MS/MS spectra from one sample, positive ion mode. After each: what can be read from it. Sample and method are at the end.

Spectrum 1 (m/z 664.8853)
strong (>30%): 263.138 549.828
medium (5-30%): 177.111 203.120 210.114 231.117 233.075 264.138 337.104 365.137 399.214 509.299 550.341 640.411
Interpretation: Formula: undetermined. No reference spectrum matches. RT 4.3 min.

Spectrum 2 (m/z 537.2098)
strong (>30%): 337.105 [C20H17O5+]
medium (5-30%): 106.067 164.918 217.077 223.092 225.106 249.008 312.142 322.999 338.112 346.995 366.969 404.983 534.263
Interpretation: Ion formula probably C30H33O9+. RT 2.9 min.

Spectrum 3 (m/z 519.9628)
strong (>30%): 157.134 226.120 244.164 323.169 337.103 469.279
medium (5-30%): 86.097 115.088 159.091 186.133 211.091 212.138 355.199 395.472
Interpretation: Small ions: 159.091 C10H11N2+, 157.134 C8H17N2O+, 86.097 C5H12N+. Often a marker: 159.091 (tryptophan immonium), 86.097 (leucine or isoleucine immonium); isomers are possible. Formula: undetermined. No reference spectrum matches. RT 3.9 min.

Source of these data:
Organism: Homo sapiens
Mass spectrometer: maXis
Study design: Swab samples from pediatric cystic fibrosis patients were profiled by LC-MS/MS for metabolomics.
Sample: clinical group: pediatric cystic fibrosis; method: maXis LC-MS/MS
Data set: Pediatric CF samples
Keywords: Cystic fibrosis, pediatric
Accession: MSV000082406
